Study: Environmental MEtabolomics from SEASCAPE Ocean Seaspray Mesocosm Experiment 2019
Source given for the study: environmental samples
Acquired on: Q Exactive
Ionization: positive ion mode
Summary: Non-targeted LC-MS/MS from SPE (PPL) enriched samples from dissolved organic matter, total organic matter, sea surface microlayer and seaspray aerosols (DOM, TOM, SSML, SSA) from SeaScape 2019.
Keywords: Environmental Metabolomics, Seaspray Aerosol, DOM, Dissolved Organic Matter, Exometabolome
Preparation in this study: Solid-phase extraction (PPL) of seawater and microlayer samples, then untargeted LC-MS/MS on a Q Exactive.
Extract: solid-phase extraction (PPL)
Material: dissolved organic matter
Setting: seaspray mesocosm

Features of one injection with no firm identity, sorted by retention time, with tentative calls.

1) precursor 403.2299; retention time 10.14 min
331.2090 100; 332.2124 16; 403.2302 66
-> C18H36NaO8+; most likely C18H36O8 as [M+Na]+. No structure assigned.
Fragment ions: 403.2302: precursor; 331.2090: C15H32NaO6+ loss of C3H4O2
Chance of each structure for C18H36O8 [M+Na]+: CC(O)COC(C)COC(C)COC(C)COC(C)COCCC(=O)O, p=0.30; CCC(C)COCCOCCOCCOCCOCCOCCC(=O)O, p=0.12; CC(O)COC(C)COC(C)COC(C)COC(C)COC(C)C(=O)O (in silico), p=0.03; other, p=0.55

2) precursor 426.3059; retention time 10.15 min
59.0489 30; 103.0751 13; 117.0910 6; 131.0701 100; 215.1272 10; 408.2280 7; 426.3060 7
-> Ion formula probably C20H44NO8+.
Fragment ions: 426.3060: precursor; 215.1272: C11H19O4+; 131.0701: C6H11O3+; 117.0910: C6H13O2+; 103.0751: C5H11O2+; 59.0489: C3H7O+

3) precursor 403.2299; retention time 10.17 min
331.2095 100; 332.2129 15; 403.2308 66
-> C18H36NaO8+; most likely C18H36O8 as [M+Na]+. No structure assigned.

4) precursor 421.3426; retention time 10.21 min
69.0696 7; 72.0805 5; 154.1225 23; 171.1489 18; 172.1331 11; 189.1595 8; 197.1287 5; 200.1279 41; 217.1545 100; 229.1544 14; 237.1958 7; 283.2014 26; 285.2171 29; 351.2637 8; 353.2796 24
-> Ion formula probably C25H45N2O3+.
Fragment ions: 353.2796: C20H37N2O3+ loss of C5H8; 351.2637: C20H35N2O3+ loss of C5H10; 285.2171: C15H29N2O3+ loss of C10H16; 283.2014: C15H27N2O3+ loss of C10H18; 237.1958: C14H25N2O+ loss of C11H20O2; 229.1544: C11H21N2O3+ loss of C14H24; 217.1545: C10H21N2O3+; 200.1279: C10H18NO3+; 197.1287: C10H17N2O2+; 189.1595: C9H21N2O2+; 172.1331: C9H18NO2+; 171.1489: C9H19N2O+; 154.1225: C9H16NO+; 72.0805: C4H10N+; 69.0696: C5H9+

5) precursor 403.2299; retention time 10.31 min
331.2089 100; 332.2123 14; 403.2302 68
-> C18H36NaO8+; most likely C18H36O8 as [M+Na]+. No structure assigned.
Fragment ions: 403.2302: precursor; 331.2089: C15H32NaO6+ loss of C3H4O2
Chance of each structure for C18H36O8 [M+Na]+: CC(O)COC(C)COC(C)COC(C)COC(C)COCCC(=O)O, p=0.30; CCC(C)COCCOCCOCCOCCOCCOCCC(=O)O, p=0.12; CC(O)COC(C)COC(C)COC(C)COC(C)COC(C)C(=O)O (in silico), p=0.03; other, p=0.55

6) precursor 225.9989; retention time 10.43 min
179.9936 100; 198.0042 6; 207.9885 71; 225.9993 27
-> [M+H]+ of C9H7NO2S2, probably 2-(1,3-benzothiazol-2-ylsulfanyl)acetic acid, O=C(O)CSc1nc2ccccc2s1. Class: Benzothiazoles.
Fragment ions: 225.9993: precursor; 207.9885: C9H6NOS2+ loss of H2O; 198.0042: C8H8NOS2+ loss of CO; 179.9936: C8H6NS2+ loss of CH2O2
Chance of each structure for C9H7NO2S2 [M+H]+: 2-(1,3-benzothiazol-2-ylsulfanyl)acetic acid, O=C(O)CSc1nc2ccccc2s1, p=0.79; other, p=0.21

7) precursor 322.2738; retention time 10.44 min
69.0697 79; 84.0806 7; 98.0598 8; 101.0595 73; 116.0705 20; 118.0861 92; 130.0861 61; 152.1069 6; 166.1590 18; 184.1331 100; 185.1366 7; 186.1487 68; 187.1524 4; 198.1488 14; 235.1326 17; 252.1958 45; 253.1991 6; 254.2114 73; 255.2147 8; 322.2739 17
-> C20H36NO2+; most likely C20H35NO2 as [M+H]+. No structure assigned.
Fragment ions: 322.2739: precursor; 254.2114: C15H28NO2+ loss of C5H8; 252.1958: C15H26NO2+ loss of C5H10; 198.1488: C11H20NO2+ loss of C9H16; 186.1487: C10H20NO2+ loss of C10H16; 184.1331: C10H18NO2+ loss of C10H18; 166.1590: C11H20N+ loss of C9H16O2; 152.1069: C9H14NO+ loss of C11H22O; 130.0861: C6H12NO2+ loss of C14H24; 118.0861: C5H12NO2+; 116.0705: C5H10NO2+; 101.0595: C5H9O2+; 98.0598: C5H8NO+; 84.0806: C5H10N+; 69.0697: C5H9+

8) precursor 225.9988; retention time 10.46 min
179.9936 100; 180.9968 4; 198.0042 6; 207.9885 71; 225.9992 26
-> [M+H]+ of C9H7NO2S2, probably 2-(1,3-benzothiazol-2-ylsulfanyl)acetic acid, O=C(O)CSc1nc2ccccc2s1. Class: Benzothiazoles.
Fragment ions: 225.9992: precursor; 207.9885: C9H6NOS2+ loss of H2O; 198.0042: C8H8NOS2+ loss of CO; 179.9936: C8H6NS2+ loss of CH2O2
Chance of each structure for C9H7NO2S2 [M+H]+: 2-(1,3-benzothiazol-2-ylsulfanyl)acetic acid, O=C(O)CSc1nc2ccccc2s1, p=0.79; other, p=0.21

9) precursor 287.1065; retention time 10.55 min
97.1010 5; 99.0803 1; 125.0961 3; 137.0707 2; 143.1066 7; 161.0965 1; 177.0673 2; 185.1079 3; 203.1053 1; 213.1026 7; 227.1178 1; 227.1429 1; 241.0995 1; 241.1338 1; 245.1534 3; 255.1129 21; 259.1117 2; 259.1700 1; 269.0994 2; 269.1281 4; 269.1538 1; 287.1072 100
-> Mass differences fit CO to 259.1117. By mass alone: 143.1066 C8H15O2+, 137.0707 C7H9N2O+, 125.0961 C8H13O+, 99.0803 C6H11O+, 97.1010 C7H13+.

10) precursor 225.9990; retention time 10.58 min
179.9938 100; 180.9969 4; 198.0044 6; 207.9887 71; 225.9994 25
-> [M+H]+ of C9H7NO2S2, probably 2-(1,3-benzothiazol-2-ylsulfanyl)acetic acid, O=C(O)CSc1nc2ccccc2s1. Class: Benzothiazoles.
Fragment ions: 225.9994: precursor; 207.9887: C9H6NOS2+ loss of H2O; 198.0044: C8H8NOS2+ loss of CO; 179.9938: C8H6NS2+ loss of CH2O2
Chance of each structure for C9H7NO2S2 [M+H]+: 2-(1,3-benzothiazol-2-ylsulfanyl)acetic acid, O=C(O)CSc1nc2ccccc2s1, p=0.79; other, p=0.21

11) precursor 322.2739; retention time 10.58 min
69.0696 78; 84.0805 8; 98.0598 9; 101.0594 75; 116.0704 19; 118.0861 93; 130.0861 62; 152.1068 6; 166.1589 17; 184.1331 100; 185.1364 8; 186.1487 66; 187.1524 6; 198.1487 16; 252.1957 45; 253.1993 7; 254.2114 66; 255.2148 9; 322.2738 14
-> C20H36NO2+; most likely C20H35NO2 as [M+H]+. No structure assigned.
Fragment ions: 322.2738: precursor; 254.2114: C15H28NO2+ loss of C5H8; 252.1957: C15H26NO2+ loss of C5H10; 198.1487: C11H20NO2+ loss of C9H16; 186.1487: C10H20NO2+ loss of C10H16; 184.1331: C10H18NO2+ loss of C10H18; 166.1589: C11H20N+ loss of C9H16O2; 152.1068: C9H14NO+ loss of C11H22O; 130.0861: C6H12NO2+ loss of C14H24; 118.0861: C5H12NO2+; 116.0704: C5H10NO2+; 101.0594: C5H9O2+; 98.0598: C5H8NO+; 84.0805: C5H10N+; 69.0696: C5H9+

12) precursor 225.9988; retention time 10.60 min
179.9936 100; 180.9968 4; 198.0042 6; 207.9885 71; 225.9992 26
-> [M+H]+ of C9H7NO2S2, probably 2-(1,3-benzothiazol-2-ylsulfanyl)acetic acid, O=C(O)CSc1nc2ccccc2s1. Class: Benzothiazoles.
Fragment ions: 225.9992: precursor; 207.9885: C9H6NOS2+ loss of H2O; 198.0042: C8H8NOS2+ loss of CO; 179.9936: C8H6NS2+ loss of CH2O2
Chance of each structure for C9H7NO2S2 [M+H]+: 2-(1,3-benzothiazol-2-ylsulfanyl)acetic acid, O=C(O)CSc1nc2ccccc2s1, p=0.79; other, p=0.21

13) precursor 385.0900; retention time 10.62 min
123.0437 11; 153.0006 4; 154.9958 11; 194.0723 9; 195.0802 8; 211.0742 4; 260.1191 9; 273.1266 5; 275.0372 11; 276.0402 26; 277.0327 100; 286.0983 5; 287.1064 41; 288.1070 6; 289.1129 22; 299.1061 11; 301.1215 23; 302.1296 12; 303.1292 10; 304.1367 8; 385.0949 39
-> By mass alone: 123.0437 C7H7O2+. Ranked ion formulas (unconfirmed): C21H18FO4S+ 0.19.

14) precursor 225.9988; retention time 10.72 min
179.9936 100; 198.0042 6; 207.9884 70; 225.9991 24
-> [M+H]+ of C9H7NO2S2, probably 2-(1,3-benzothiazol-2-ylsulfanyl)acetic acid, O=C(O)CSc1nc2ccccc2s1. Class: Benzothiazoles.
Fragment ions: 225.9991: precursor; 207.9884: C9H6NOS2+ loss of H2O; 198.0042: C8H8NOS2+ loss of CO; 179.9936: C8H6NS2+ loss of CH2O2
Chance of each structure for C9H7NO2S2 [M+H]+: 2-(1,3-benzothiazol-2-ylsulfanyl)acetic acid, O=C(O)CSc1nc2ccccc2s1, p=0.79; other, p=0.21

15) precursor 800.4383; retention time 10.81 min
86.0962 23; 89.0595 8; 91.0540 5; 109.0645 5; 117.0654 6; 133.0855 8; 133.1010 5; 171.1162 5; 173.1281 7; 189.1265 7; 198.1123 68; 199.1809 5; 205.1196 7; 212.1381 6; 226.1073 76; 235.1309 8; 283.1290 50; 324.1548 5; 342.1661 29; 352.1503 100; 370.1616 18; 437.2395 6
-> By mass alone: 173.1281 C8H17N2O2+, 171.1162 C13H15+, 133.1010 C10H13+, 133.0855 C6H13O3+, 117.0654 C4H9N2O2+, 109.0645 C7H9O+, 89.0595 C4H9O2+, 86.0962 C5H12N+.

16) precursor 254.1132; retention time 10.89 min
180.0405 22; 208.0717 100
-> C11H16N3O4+; most likely C11H15N3O4 as [M+H]+. No structure assigned.
Fragment ions: 208.0717: C9H10N3O3+ loss of C2H6O; 180.0405: C7H6N3O3+ loss of C4H10O
Chance of each structure for C11H15N3O4 [M+H]+: diethyl 2-[(1H-pyrazol-5-ylamino)methylidene]propanedioate, CCOC(=O)C(=CNc1ccn[nH]1)C(=O)OCC, p=0.06; diethyl 2,6-diaminopyridine-3,5-dicarboxylate, CCOC(=O)c1cc(C(=O)OCC)c(N)nc1N, p=0.05; other, p=0.89

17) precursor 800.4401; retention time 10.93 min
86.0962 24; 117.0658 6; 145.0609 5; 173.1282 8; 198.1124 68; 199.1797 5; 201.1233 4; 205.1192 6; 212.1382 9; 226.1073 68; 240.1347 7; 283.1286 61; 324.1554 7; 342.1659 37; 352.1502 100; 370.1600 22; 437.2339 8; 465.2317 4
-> By mass alone: 173.1282 C8H17N2O2+, 117.0658 C4H9N2O2+, 86.0962 C5H12N+.

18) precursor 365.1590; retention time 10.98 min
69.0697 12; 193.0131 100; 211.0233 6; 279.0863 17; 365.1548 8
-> Ion formula probably C19H25O7+.
Fragment ions: 365.1548: precursor; 279.0863: C14H15O6+ loss of C5H10O; 211.0233: C9H7O6+ loss of C10H18O; 193.0131: C9H5O5+ loss of C10H20O2; 69.0697: C5H9+

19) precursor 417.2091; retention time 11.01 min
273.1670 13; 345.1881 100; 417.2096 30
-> C18H34NaO9+; most likely C18H34O9 as [M+Na]+. No structure assigned.
Fragment ions: 417.2096: precursor; 345.1881: C15H30NaO7+ loss of C3H4O2; 273.1670: C12H26NaO5+ loss of C6H8O4
Chance of each structure for C18H34O9 [M+Na]+: C=CCOCCOCCOCCOCCOCCOCCOCCC(=O)O, p=0.18; other, p=0.82

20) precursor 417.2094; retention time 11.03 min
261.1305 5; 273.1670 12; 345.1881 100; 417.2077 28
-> C18H34NaO9+; most likely C18H34O9 as [M+Na]+. No structure assigned.
Fragment ions: 417.2077: precursor; 345.1881: C15H30NaO7+ loss of C3H4O2; 273.1670: C12H26NaO5+ loss of C6H8O4; 261.1305: C10H22NaO6+ loss of C8H12O3
Chance of each structure for C18H34O9 [M+Na]+: C=CCOCCOCCOCCOCCOCCOCCOCCC(=O)O, p=0.18; other, p=0.82

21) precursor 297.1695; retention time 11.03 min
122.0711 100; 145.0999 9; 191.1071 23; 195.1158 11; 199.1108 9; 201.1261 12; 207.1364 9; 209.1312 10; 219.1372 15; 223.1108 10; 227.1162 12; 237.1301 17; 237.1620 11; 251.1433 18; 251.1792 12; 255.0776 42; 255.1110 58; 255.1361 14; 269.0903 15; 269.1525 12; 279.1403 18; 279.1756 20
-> Ion formula probably C16H25O5+. A better scan would help confirm this.

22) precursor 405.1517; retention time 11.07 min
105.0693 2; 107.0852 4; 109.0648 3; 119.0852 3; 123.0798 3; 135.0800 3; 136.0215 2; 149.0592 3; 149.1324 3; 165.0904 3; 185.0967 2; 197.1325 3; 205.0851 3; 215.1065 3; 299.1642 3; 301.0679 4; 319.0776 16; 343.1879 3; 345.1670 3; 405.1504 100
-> Ion formula probably C19H26NaO8+. A better scan would help confirm this.
Fragment ions: 405.1504: precursor; 319.0776: C14H16NaO7+ loss of C5H10O; 301.0679: C14H14NaO6+ loss of C5H12O2; 215.1065: C14H15O2+ loss of C5H11NaO6; 205.0851: C12H13O3+; 197.1325: C15H17+; 165.0904: C10H13O2+; 149.1324: C11H17+; 149.0592: C9H9O2+; 135.0800: C9H11O+; 123.0798: C8H11O+; 119.0852: C9H11+; 109.0648: C7H9O+; 107.0852: C8H11+; 105.0693: C8H9+
Chance of each structure for C19H26O8 [M+Na]+: 4,8-Diacetyl-T2-tetrol, CC(=O)OC1CC2(CO)C(C=C1C)OC1C(O)C(OC(C)=O)C2(C)C12CO2, p=0.17; other, p=0.83
